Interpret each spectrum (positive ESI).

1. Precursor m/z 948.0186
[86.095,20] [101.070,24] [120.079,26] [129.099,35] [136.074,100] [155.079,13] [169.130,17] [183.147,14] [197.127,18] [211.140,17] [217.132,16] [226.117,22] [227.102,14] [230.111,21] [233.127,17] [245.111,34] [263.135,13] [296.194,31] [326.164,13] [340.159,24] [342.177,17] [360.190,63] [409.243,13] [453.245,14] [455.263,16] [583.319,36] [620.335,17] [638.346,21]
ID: Low-mass fragments fit 101.070 C4H9N2O+, 86.095 C5H12N+. Possible markers: 86.095 (leucine or isoleucine immonium). Retention 5.0 min.

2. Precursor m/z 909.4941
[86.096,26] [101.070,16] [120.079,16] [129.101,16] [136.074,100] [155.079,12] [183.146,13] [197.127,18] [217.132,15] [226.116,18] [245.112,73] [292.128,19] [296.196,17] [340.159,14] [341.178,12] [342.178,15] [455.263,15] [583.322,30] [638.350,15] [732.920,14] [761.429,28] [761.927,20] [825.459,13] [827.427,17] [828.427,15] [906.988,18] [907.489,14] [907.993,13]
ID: Low-mass fragments fit 101.070 C4H9N2O+, 86.096 C5H12N+. Possible markers: 86.096 (leucine or isoleucine immonium). Retention 5.0 min.

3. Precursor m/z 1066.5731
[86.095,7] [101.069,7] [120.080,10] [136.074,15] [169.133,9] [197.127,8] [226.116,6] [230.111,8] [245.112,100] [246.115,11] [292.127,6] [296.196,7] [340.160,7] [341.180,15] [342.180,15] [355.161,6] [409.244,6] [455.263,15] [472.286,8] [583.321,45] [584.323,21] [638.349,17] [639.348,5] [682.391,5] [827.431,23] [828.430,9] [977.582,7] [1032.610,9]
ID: Low-mass fragments fit 169.133 C9H17N2O+, 120.080 C8H10N+, 101.069 C4H9N2O+, 86.095 C5H12N+. Retention 5.0 min.

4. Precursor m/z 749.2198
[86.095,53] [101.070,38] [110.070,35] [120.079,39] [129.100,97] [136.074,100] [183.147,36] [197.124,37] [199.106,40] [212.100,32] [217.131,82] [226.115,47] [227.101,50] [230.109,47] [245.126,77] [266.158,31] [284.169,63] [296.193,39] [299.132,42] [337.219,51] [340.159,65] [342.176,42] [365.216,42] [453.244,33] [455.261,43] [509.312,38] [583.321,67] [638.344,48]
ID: Low-mass fragments fit 101.070 C4H9N2O+, 86.095 C5H12N+. Possible markers: 86.095 (leucine or isoleucine immonium). Retention 4.9 min.

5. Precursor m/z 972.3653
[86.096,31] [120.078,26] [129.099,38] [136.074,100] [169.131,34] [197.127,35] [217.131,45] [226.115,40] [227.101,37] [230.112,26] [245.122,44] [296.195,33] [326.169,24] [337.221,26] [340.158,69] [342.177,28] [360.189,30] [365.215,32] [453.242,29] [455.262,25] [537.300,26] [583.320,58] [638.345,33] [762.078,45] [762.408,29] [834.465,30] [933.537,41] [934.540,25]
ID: Low-mass fragments fit 86.096 C5H12N+. Possible markers: 86.096 (leucine or isoleucine immonium). Retention 5.0 min.

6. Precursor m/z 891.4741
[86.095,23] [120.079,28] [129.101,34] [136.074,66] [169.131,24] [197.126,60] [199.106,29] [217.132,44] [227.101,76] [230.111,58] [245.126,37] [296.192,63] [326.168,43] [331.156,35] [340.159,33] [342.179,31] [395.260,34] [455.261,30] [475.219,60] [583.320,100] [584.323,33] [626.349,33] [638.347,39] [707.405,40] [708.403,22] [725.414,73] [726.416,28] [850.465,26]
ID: Low-mass fragments fit 86.095 C5H12N+. Possible markers: 86.095 (leucine or isoleucine immonium). Retention 4.9 min.

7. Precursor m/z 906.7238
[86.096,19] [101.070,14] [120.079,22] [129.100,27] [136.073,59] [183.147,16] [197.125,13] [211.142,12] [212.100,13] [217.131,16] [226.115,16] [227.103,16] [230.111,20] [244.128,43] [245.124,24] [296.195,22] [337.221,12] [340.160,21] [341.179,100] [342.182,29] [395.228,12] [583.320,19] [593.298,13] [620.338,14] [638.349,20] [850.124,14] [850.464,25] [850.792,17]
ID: Low-mass fragments fit 101.070 C4H9N2O+, 86.096 C5H12N+. Possible markers: 86.096 (leucine or isoleucine immonium). Retention 4.9 min.

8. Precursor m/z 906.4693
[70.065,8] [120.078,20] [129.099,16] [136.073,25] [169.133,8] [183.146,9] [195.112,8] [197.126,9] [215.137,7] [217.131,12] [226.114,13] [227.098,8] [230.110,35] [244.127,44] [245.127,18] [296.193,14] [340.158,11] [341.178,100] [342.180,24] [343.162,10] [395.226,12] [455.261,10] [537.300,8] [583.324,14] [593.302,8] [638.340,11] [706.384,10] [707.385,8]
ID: Best ion formula, uncertain: C40H64N11O13+. The call may need more than this one scan. Retention 4.9 min.

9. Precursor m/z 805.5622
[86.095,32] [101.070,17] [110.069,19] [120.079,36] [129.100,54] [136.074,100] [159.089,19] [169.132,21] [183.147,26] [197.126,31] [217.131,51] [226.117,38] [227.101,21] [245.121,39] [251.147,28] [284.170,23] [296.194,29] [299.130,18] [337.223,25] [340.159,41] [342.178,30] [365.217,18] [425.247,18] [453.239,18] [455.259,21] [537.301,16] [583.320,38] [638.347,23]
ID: Low-mass fragments fit 101.070 C4H9N2O+, 86.095 C5H12N+. Possible markers: 86.095 (leucine or isoleucine immonium). Retention 5.0 min.

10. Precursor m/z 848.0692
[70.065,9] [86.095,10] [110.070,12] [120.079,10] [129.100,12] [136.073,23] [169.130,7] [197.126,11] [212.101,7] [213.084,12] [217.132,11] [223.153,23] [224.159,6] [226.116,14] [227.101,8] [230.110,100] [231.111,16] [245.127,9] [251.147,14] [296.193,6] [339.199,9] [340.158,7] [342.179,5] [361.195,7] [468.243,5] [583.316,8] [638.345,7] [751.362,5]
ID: Low-mass fragments fit 86.095 C5H12N+, 70.065 C4H8N+. Retention 4.9 min.

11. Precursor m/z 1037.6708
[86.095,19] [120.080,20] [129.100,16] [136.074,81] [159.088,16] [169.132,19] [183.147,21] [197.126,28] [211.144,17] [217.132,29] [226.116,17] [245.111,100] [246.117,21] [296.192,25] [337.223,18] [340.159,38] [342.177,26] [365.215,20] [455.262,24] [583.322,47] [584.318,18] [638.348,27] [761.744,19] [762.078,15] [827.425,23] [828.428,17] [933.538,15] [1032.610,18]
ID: Low-mass fragments fit 120.080 C8H10N+, 86.095 C5H12N+. Possible markers: 120.080 (phenylalanine immonium), 86.095 (leucine or isoleucine immonium). Retention 5.0 min.

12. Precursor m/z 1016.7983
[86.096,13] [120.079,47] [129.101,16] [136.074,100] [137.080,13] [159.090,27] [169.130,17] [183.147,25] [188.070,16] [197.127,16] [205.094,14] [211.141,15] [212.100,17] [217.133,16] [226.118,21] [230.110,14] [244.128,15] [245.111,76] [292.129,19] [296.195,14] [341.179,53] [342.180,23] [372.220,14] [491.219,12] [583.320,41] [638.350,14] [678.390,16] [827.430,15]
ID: Low-mass fragments fit 86.096 C5H12N+. Retention 5.1 min.

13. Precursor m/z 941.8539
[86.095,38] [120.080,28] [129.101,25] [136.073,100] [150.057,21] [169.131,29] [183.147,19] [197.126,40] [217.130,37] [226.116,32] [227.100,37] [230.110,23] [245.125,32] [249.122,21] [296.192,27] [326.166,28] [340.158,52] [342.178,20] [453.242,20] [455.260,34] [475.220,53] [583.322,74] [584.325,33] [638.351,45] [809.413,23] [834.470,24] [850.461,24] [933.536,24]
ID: Low-mass fragments fit 120.080 C8H10N+, 86.095 C5H12N+. Possible markers: 120.080 (phenylalanine immonium), 86.095 (leucine or isoleucine immonium). Retention 5.0 min.

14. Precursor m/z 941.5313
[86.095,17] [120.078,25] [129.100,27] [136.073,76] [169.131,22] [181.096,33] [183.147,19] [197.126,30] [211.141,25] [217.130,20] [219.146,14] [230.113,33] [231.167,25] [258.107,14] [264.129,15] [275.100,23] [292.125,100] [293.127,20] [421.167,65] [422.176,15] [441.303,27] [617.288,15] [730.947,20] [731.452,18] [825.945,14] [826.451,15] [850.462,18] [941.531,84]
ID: Neutral losses: C3H9NO2 to 850.462. Low-mass fragments fit 86.095 C5H12N+. Possible markers: 86.095 (leucine or isoleucine immonium). Retention 4.9 min.

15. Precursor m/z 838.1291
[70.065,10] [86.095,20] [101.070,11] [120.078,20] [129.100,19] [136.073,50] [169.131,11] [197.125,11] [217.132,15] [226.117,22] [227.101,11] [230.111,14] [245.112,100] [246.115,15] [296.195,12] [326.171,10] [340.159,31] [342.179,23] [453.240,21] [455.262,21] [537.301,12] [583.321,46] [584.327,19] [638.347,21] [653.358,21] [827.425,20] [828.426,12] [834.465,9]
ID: Low-mass fragments fit 101.070 C4H9N2O+, 86.095 C5H12N+, 70.065 C4H8N+. Possible markers: 86.095 (leucine or isoleucine immonium). Retention 5.0 min.

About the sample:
Source given for the study: food metagenome
Acquired on: maXis
Method: C18 reverse phase UHPLC, maXis Impact HD, ESI positive, LC-MS/MS
Material: Parmiggiano Reggiano DOP
Extract: ethanol-water (19:1)
Dataset: GFOP - Food - Italy - Italy plate1
